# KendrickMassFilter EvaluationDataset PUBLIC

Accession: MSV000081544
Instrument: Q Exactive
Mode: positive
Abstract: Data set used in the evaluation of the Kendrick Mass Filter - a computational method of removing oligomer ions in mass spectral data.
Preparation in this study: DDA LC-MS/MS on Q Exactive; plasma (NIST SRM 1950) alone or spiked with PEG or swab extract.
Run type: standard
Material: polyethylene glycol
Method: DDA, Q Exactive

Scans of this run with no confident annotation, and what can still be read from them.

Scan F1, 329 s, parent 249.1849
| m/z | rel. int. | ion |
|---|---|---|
| 249.1850 | 100 | precursor |
| 193.1226 | 73 | C12H17O2+ from *c1cc(C(C)=O)cc(C(C)(C)C)c1O |
| 57.0705 | 15 | C4H9+ from *C(C)(C)C |
| 137.0599 | 10 | C8H9O2+ |
| 124.0871 | 9 |  |
| 226.9555 | 8 |  |
| 125.0902 | 6 |  |
| 194.1256 | 2 |  |
| 203.9388 | 2 |  |
| 223.0929 | 1 |  |
Interpretation: Likely 3',5'-Bis(tert-butyl)-4'-hydroxyacetophenone, CC(=O)c1cc(C(C)(C)C)c(O)c(C(C)(C)C)c1 (C16H24O2, [M+H]+).
Chance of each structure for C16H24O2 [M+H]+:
- 3',5'-Bis(tert-butyl)-4'-hydroxyacetophenone, CC(=O)c1cc(C(C)(C)C)c(O)c(C(C)(C)C)c1 0.70
- methyl 3,5-ditert-butylbenzoate, COC(=O)c1cc(C(C)(C)C)cc(C(C)(C)C)c1 0.06
- 3,5-ditert-butyl-2-methoxybenzaldehyde, COc1c(C=O)cc(C(C)(C)C)cc1C(C)(C)C 0.04
- not listed 0.20

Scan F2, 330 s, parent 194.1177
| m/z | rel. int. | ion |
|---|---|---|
| 194.1176 | 100 | precursor |
| 135.0441 | 53 | C8H7O2+ (C3H9N lost) |
| 58.0656 | 15 | C3H8N+ |
| 111.9681 | 5 |  |
| 89.0597 | 4 |  |
| 107.0489 | 4 | C7H7O+ (C4H9NO lost) |
| 136.0480 | 3 |  |
| 129.9786 | 2 |  |
| 109.9586 | 1 |  |
| 112.9671 | 1 |  |
Interpretation: Ion C11H16NO2+, likely [M]+ of C11H16NO2; structure open.
Chance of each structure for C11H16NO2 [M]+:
- (4-carboxyphenyl)methyl-trimethylazanium, C[N+](C)(C)Cc1ccc(C(=O)O)cc1 0.52
- (3-carboxyphenyl)methyl-trimethylazanium, C[N+](C)(C)Cc1cccc(C(=O)O)c1 0.06
- not listed 0.42

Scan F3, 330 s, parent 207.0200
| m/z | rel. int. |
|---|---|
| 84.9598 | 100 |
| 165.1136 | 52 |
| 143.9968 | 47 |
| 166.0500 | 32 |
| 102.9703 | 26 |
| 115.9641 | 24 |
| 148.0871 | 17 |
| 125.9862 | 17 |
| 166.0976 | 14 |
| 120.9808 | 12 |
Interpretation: Probably not a sample metabolite as such: calcium adduct ion, CaC8H9NO3+.

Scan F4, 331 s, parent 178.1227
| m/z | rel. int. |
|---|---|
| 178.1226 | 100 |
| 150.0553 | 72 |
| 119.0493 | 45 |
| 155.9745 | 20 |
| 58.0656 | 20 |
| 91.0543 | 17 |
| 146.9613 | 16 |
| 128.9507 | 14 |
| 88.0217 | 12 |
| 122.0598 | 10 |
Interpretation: Ion C11H16NO+, likely [M+H]+ of C11H15NO; structure open.

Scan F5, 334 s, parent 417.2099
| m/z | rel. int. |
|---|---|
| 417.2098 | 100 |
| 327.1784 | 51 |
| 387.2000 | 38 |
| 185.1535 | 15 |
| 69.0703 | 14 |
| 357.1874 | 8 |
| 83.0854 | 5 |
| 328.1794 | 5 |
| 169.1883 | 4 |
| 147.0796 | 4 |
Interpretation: Neutral losses: CH2O to 387.2000. Small ions: 83.0854 C6H11+, 69.0703 C5H9+. Candidate ion formulas, none certain: C24H33O4S+ (66% of fragment height).

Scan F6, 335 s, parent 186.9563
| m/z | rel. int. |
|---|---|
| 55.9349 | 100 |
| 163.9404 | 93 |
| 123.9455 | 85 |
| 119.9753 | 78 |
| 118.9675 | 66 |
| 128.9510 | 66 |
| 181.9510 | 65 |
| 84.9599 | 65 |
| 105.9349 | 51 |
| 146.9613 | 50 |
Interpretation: Reads as inorganic or metal-containing ion.

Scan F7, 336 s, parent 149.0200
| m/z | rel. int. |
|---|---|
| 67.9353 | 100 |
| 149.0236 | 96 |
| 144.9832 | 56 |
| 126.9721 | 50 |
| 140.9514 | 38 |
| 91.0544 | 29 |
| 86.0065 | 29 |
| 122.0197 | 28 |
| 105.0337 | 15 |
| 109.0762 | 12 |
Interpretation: Reads as inorganic or metal-containing ion.

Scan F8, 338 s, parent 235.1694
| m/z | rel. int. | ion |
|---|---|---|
| 235.1690 | 100 | precursor |
| 179.1068 | 35 | C11H15O2+ (C4H8 lost) |
| 57.0703 | 12 | C4H9+ |
| 130.1459 | 5 |  |
| 145.8129 | 5 |  |
| 56.9701 | 4 |  |
Interpretation: Ion C15H23O2+, likely [M+H]+ of C15H22O2; structure open.
Chance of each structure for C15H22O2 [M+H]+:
- 3,5-Ditert-butyl-4-hydroxybenzaldehyde, CC(C)(C)c1cc(C=O)cc(C(C)(C)C)c1O 0.37
- not listed 0.63

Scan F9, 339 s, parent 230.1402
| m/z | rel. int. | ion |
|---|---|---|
| 230.1404 | 100 | precursor |
| 148.0868 | 22 | C8H10N3+ (C4H6N2 lost) |
| 189.1135 | 8 | C10H13N4+ (C2H3N lost) |
| 172.0862 | 5 | C10H10N3+ (C2H6N2 lost) |
| 149.0711 | 4 |  |
| 215.7511 | 4 |  |
| 213.2012 | 4 |  |
| 124.0871 | 4 | C6H10N3+ |
| 84.8829 | 3 |  |
Interpretation: Tentative composition C12H16N5+. This scan alone may not settle the call.

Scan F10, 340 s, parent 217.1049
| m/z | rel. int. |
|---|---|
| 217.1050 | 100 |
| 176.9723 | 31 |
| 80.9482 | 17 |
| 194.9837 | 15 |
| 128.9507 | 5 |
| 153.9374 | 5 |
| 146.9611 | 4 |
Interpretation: Reads as inorganic or metal-containing ion.

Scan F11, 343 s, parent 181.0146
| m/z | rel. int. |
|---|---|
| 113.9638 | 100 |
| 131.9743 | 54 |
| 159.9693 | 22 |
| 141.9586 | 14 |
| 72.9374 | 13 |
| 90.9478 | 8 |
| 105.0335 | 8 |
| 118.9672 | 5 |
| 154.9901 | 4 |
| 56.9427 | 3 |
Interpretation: Reads as inorganic or metal-containing ion.

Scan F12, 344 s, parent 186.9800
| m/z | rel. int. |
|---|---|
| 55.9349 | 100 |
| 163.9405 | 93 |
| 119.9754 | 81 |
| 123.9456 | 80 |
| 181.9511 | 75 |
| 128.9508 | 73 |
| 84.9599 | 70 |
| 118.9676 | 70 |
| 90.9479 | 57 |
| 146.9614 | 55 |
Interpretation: Reads as inorganic or metal-containing ion.

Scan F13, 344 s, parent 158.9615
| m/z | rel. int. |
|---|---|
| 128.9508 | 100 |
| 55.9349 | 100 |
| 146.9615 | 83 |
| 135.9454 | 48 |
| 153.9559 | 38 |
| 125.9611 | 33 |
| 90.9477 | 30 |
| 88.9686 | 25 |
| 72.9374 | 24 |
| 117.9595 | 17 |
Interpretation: Reads as inorganic or metal-containing ion.

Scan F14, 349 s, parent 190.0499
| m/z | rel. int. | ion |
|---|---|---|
| 149.0236 | 100 | C8H5O3+ (C2H3N lost) |
| 130.0247 | 23 |  |
| 104.0457 | 12 |  |
| 87.0192 | 11 |  |
| 105.9630 | 11 |  |
| 107.0607 | 5 |  |
| 150.0272 | 5 |  |
| 148.0876 | 5 |  |
| 167.9765 | 5 |  |
| 140.9516 | 4 |  |
Interpretation: Tentative composition C10H8NO3+. This spectrum alone may not be enough to confirm it.

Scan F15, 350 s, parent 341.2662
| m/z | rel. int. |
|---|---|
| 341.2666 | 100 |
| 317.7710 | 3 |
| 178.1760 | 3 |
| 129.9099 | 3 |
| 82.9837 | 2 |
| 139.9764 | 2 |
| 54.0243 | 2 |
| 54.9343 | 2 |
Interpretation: Composition C18H38NaO4+; not identified further. This ion alone may not settle the call.

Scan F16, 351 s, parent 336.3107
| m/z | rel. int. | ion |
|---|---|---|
| 89.0598 | 100 |  |
| 151.0966 | 62 | C6H15O4+ |
| 57.0703 | 44 | C4H9+ |
| 71.0859 | 37 | C5H11+ |
| 133.0861 | 13 |  |
| 73.0287 | 13 | C3H5O2+ |
| 85.1013 | 12 | C6H13+ |
| 80.9482 | 12 |  |
| 319.2844 | 10 | C18H39O4+ (NH3 lost) |
| 319.6736 | 6 |  |
Interpretation: Likely Triethylene Glycol Monododecyl Ether, CCCCCCCCCCCCOCCOCCOCCO or a close isomer (C18H38O4, [M+NH4]+). Likely class: Organooxygen compounds.
Chance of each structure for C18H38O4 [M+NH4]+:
- Triethylene Glycol Monododecyl Ether, CCCCCCCCCCCCOCCOCCOCCO 0.77
- 2-[2-[2-(10-methylundecoxy)ethoxy]ethoxy]ethanol, CC(C)CCCCCCCCCOCCOCCOCCO 0.03
- not listed 0.20

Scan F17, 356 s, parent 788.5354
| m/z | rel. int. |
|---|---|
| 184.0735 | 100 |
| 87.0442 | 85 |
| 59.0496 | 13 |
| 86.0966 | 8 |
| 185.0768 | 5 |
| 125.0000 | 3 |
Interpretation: Small ions: 87.0442 C4H7O2+, 86.0966 C5H12N+, 59.0496 C3H7O+.

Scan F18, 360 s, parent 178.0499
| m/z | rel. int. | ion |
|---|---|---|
| 150.0552 | 100 | C8H8NO2+ (CO lost) |
| 119.0493 | 80 | C8H7O+ (CHNO2 lost) |
| 58.0656 | 34 |  |
| 178.0499 | 31 | precursor |
| 155.9749 | 23 |  |
| 146.9613 | 22 |  |
| 91.0544 | 22 | C7H7+ (C2HNO3 lost) |
| 128.9507 | 17 |  |
| 88.0216 | 13 |  |
| 122.0600 | 12 | C7H8NO+ (C2O2 lost) |
Interpretation: Tentative composition C9H8NO3+.

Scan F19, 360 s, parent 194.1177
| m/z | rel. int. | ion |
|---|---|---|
| 194.1177 | 100 | precursor |
| 135.0442 | 52 | C8H7O2+ (C3H9N lost) |
| 58.0657 | 18 | C3H8N+ |
| 111.9685 | 4 |  |
| 89.0598 | 4 |  |
| 107.0492 | 2 |  |
| 136.0474 | 2 |  |
| 129.9794 | 2 |  |
| 155.9755 | 1 |  |
| 125.9643 | 1 |  |
Interpretation: Ion C11H16NO2+, likely [M]+ of C11H16NO2; structure open.
Chance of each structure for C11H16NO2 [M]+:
- (4-carboxyphenyl)methyl-trimethylazanium, C[N+](C)(C)Cc1ccc(C(=O)O)cc1 0.52
- (3-carboxyphenyl)methyl-trimethylazanium, C[N+](C)(C)Cc1cccc(C(=O)O)c1 0.06
- not listed 0.42

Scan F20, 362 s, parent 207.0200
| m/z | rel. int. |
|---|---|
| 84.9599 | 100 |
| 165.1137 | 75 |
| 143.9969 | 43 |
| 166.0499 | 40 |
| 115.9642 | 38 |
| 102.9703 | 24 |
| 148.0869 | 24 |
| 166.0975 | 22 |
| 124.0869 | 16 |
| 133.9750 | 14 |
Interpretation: Probably not a sample metabolite as such: calcium adduct ion, CaC8H9NO3+.

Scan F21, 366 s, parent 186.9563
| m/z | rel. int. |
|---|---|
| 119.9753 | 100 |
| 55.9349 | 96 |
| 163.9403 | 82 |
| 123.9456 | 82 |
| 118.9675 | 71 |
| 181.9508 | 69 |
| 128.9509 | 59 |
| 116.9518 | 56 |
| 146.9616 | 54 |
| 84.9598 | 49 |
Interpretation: Reads as inorganic or metal-containing ion.

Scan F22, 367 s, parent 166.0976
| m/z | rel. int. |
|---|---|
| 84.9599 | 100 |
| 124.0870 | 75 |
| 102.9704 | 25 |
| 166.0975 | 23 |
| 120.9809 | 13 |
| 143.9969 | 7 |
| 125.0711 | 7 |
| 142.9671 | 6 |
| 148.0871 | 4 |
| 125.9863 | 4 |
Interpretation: Tentative composition C8H12N3O+.

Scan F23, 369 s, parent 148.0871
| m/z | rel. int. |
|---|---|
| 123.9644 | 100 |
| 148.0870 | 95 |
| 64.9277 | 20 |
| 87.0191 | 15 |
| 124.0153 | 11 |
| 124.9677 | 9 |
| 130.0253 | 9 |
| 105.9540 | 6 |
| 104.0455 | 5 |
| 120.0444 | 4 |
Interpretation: Tentative composition C8H10N3+. Possibly formed in the source. Some main peaks are unassigned, so the spectrum may be mixed.

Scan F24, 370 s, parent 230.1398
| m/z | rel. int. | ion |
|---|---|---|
| 230.1406 | 100 | precursor |
| 148.0870 | 20 | C8H10N3+ (C4H6N2 lost) |
| 189.1133 | 6 | C10H13N4+ (C2H3N lost) |
| 124.0869 | 5 | C6H10N3+ |
| 149.0710 | 3 |  |
| 79.0114 | 2 |  |
Interpretation: Ion C12H16N5+, likely [M+H]+ of C12H15N5; structure open.

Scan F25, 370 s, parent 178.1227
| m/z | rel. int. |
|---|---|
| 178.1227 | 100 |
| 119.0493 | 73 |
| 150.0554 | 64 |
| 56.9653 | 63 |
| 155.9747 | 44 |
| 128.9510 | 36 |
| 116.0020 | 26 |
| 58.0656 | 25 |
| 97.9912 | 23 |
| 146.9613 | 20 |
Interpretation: Tentative composition C11H16NO+. Some main peaks are unassigned, so the spectrum may be mixed.

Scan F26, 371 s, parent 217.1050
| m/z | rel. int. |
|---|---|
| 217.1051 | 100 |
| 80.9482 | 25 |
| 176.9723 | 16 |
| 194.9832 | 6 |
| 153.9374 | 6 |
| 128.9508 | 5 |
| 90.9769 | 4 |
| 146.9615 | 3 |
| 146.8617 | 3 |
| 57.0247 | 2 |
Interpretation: Reads as inorganic or metal-containing ion.

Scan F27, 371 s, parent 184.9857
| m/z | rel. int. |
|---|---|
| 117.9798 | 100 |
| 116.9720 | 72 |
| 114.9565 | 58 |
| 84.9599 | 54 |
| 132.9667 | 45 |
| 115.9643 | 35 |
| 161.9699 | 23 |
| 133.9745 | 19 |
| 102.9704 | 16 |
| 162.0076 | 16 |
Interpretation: Reads as inorganic or metal-containing ion.

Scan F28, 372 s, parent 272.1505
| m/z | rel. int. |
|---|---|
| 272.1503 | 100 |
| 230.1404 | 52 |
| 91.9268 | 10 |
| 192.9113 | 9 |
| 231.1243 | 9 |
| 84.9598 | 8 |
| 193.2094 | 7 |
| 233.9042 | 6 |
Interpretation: Neutral losses: C2H2O to 230.1404.

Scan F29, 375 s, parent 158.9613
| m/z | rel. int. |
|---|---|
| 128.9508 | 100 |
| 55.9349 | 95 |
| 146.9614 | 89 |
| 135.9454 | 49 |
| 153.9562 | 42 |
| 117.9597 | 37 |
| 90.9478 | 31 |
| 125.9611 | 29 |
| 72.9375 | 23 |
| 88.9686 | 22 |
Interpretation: Reads as inorganic or metal-containing ion.

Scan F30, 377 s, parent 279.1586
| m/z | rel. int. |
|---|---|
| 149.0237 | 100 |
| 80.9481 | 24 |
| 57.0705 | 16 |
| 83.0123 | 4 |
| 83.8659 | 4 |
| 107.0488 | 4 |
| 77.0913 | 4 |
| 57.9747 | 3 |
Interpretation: Small ions: 57.0705 C4H9+. Candidate ion formulas, none certain: C16H23O4+ (63% of fragment height).
